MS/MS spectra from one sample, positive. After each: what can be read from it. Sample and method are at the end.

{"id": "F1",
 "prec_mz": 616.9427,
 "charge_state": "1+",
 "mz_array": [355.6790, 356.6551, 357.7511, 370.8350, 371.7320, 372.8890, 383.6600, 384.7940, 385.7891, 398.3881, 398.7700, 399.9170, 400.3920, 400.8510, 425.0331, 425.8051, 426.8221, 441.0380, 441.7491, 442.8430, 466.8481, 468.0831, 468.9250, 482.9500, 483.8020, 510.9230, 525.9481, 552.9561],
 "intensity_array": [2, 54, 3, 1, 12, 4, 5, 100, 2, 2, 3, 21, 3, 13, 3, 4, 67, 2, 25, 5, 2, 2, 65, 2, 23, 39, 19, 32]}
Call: Reads as inorganic or metal-containing ion. (p = 0.65). Retention time: 1329 s.

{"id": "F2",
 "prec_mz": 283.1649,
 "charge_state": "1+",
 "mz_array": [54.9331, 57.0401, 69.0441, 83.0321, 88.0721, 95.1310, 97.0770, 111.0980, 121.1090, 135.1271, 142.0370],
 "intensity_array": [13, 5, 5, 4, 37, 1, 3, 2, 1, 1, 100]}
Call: Tentative composition C14H23N2O4+. A better scan would help confirm this. (p = 0.73). Retention time: 1330 s.
Ranked candidates for C7H11NO2 [2M+H]+: 1-morpholin-4-ylprop-2-en-1-one, C=CC(=O)N1CCOCC1 0.24; other 0.76
Annotated peaks: 142.0370: C5H6N2O3+•; 69.0441: C3H5N2+

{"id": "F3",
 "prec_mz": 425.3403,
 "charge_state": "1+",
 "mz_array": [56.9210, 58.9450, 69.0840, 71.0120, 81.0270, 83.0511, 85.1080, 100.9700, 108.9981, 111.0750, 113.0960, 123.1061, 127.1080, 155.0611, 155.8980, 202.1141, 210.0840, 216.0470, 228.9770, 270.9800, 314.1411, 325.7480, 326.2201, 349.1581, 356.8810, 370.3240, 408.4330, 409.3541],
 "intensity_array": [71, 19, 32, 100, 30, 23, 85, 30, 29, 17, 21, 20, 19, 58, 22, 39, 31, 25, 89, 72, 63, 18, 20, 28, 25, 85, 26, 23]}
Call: No annotation. Retention time: 1329 s.

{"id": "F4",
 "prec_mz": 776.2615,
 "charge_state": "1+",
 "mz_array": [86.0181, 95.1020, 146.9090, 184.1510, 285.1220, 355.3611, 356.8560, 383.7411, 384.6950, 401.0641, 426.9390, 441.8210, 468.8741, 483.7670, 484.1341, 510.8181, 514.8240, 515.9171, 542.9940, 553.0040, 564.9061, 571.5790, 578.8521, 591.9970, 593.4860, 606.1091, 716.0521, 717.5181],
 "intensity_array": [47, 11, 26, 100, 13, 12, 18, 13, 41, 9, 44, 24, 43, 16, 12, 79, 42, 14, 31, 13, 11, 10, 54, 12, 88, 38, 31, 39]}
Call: Tentative composition C33H46NO20+. Some main peaks are unassigned, so the spectrum may be mixed. Retention time: 1329 s.

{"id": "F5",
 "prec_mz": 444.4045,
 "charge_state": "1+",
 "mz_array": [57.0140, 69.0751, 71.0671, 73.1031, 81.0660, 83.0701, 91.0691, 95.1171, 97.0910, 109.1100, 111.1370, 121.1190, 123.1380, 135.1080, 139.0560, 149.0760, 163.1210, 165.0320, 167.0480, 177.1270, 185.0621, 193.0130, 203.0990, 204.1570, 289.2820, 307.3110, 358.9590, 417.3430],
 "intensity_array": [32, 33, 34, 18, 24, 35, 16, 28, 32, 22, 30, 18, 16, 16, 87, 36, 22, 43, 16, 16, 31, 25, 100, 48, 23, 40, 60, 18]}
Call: Ion formula C26H54NO4+; adduct and structure open. A better scan would help confirm this. Some main peaks are unassigned, so the spectrum may be mixed. Retention time: 1327 s.

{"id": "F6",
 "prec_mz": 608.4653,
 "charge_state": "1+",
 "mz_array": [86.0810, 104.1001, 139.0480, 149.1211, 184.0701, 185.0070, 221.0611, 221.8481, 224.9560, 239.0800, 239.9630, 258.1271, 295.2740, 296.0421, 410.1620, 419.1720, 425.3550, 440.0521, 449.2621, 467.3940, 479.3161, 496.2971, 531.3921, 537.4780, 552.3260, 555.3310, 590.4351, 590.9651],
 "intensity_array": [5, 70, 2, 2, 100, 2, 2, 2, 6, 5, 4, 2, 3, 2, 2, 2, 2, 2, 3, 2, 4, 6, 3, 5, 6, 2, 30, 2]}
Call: Ion formula C32H67NO7P+; adduct and structure open. A better scan would help confirm this. Retention time: 1328 s.

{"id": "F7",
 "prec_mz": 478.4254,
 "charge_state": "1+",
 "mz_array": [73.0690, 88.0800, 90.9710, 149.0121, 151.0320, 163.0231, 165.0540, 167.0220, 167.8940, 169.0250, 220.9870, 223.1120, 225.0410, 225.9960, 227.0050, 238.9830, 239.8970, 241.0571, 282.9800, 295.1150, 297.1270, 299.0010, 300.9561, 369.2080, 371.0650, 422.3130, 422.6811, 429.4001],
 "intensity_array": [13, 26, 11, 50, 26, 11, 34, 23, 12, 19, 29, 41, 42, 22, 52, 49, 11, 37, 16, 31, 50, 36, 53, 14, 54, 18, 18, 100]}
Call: Tentative composition C30H56NO3+. Some main peaks are unassigned, so the spectrum may be mixed. Retention time: 1329 s.

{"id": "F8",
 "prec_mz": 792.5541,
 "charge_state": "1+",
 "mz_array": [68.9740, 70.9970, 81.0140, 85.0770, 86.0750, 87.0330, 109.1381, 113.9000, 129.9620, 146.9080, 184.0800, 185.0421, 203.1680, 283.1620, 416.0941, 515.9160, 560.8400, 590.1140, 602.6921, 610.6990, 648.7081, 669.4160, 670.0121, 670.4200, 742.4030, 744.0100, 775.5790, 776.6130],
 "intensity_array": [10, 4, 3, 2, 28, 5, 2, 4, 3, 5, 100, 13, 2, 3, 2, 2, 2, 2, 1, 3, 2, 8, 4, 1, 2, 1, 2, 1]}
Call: Tentative composition C45H79NO8P+. Retention time: 1331 s.

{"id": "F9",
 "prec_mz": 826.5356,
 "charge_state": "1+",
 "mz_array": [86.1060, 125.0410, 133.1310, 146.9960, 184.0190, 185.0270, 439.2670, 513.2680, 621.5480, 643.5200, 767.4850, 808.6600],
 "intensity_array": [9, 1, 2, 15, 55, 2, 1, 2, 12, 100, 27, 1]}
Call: C46H78NNaO8P+; most likely C46H78NO8P as [M+Na]+. No structure assigned. Likely class: Glycerophospholipids. A better scan would help confirm this. (p = 0.88). Retention time: 1330 s.
Annotated peaks: 767.4850: C43H71NNaO7P+•; 643.5200: C41H72O3P+

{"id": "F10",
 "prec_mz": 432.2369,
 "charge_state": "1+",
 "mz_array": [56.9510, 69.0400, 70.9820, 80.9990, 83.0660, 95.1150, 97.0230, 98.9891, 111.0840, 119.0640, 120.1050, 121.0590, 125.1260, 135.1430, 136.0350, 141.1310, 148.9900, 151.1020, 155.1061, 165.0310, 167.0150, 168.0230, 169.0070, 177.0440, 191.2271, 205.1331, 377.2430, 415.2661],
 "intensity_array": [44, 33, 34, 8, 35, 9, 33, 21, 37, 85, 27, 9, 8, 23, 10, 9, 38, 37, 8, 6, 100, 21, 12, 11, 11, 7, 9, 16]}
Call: Unknown. Retention time: 1329 s.

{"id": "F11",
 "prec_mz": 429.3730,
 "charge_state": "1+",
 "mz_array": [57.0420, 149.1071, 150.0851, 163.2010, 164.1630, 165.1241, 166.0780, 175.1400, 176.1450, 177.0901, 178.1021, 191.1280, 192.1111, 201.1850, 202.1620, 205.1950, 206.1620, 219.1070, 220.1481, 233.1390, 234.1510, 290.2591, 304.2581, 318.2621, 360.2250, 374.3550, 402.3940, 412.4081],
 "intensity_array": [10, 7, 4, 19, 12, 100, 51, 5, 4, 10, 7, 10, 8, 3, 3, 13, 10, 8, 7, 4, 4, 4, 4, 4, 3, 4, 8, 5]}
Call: Tentative composition C29H49O2+. Some main peaks are unassigned, so the spectrum may be mixed. Retention time: 1327 s.

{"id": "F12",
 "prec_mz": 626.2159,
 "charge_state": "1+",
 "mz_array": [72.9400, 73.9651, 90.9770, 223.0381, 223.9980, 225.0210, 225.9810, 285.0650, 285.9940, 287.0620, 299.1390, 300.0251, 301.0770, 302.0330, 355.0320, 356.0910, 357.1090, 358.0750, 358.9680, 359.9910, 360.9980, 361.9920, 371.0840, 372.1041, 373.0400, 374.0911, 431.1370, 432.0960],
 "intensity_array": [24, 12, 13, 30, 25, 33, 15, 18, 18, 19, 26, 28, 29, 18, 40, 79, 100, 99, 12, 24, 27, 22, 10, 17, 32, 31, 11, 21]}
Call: Reads as siloxane background ion. A better scan would help confirm this. (p = 0.93). Retention time: 1328 s.

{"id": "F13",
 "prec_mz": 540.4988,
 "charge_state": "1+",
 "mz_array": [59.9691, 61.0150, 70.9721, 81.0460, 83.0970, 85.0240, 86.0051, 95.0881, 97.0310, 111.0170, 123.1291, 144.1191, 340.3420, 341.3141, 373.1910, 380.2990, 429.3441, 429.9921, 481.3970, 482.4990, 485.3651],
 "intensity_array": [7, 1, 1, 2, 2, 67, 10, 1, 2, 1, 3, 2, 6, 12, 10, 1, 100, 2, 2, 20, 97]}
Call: Tentative composition C33H66NO4+. Some main peaks are unassigned, so the spectrum may be mixed. Retention time: 1328 s.

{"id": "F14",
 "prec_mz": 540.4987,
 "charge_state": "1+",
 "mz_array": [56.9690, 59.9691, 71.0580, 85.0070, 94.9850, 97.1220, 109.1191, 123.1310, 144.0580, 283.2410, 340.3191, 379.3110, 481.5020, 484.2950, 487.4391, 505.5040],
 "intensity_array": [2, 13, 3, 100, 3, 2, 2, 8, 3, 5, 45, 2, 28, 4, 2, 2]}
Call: Tentative composition C33H66NO4+. Retention time: 1327 s.

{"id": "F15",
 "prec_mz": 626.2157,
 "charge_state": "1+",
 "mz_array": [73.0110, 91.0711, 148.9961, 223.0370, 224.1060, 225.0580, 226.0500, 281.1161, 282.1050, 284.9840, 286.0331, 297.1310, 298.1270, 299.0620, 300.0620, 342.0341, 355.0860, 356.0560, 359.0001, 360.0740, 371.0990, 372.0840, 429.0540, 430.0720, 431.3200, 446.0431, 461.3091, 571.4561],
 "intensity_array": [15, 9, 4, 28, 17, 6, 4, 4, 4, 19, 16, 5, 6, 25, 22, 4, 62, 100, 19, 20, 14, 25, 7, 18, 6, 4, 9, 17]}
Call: Reads as siloxane background ion. A better scan would help confirm this. (p = 0.93). Retention time: 1327 s.

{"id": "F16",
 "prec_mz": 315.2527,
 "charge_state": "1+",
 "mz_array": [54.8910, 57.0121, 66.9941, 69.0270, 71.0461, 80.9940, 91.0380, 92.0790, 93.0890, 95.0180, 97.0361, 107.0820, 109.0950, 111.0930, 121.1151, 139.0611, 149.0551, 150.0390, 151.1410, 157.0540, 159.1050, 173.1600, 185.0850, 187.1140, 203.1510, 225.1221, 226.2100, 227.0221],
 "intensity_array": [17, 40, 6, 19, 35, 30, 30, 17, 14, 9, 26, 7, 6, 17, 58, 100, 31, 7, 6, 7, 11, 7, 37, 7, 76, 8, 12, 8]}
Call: Tentative composition C18H35O4+. Some main peaks are unassigned, so the spectrum may be mixed. Retention time: 1327 s.

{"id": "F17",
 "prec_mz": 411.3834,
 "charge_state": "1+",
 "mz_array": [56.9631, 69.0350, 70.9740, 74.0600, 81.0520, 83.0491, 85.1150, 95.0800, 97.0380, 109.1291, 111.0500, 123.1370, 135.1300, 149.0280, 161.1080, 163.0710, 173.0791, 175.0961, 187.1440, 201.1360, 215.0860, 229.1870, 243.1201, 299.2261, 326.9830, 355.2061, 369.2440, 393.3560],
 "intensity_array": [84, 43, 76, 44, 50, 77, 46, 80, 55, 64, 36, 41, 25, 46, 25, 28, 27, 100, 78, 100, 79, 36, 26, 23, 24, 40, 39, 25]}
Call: No annotation. Retention time: 1329 s.

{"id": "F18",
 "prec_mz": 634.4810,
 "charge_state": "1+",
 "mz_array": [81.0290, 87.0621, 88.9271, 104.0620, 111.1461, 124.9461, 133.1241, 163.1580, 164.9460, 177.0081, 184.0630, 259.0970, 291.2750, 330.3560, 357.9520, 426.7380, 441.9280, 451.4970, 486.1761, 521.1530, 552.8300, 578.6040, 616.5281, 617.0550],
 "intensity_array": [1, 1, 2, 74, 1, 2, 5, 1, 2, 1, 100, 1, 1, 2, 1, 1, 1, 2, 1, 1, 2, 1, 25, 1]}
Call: Tentative composition C34H69NO7P+. A better scan would help confirm this. Retention time: 1329 s.

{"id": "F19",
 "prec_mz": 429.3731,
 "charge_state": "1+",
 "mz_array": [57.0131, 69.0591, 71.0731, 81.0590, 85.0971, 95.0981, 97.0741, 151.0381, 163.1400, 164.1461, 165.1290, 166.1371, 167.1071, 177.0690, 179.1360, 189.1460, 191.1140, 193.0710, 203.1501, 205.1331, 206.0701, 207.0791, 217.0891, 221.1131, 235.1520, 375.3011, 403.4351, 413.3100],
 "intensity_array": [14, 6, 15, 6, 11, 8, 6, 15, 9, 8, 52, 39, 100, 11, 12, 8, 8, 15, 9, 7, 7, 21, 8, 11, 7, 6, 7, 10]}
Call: Tentative composition C29H49O2+. Some main peaks are unassigned, so the spectrum may be mixed. Retention time: 1328 s.

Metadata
Organism: Homo sapiens
Acquired on: Orbitrap Eclipse
Preparation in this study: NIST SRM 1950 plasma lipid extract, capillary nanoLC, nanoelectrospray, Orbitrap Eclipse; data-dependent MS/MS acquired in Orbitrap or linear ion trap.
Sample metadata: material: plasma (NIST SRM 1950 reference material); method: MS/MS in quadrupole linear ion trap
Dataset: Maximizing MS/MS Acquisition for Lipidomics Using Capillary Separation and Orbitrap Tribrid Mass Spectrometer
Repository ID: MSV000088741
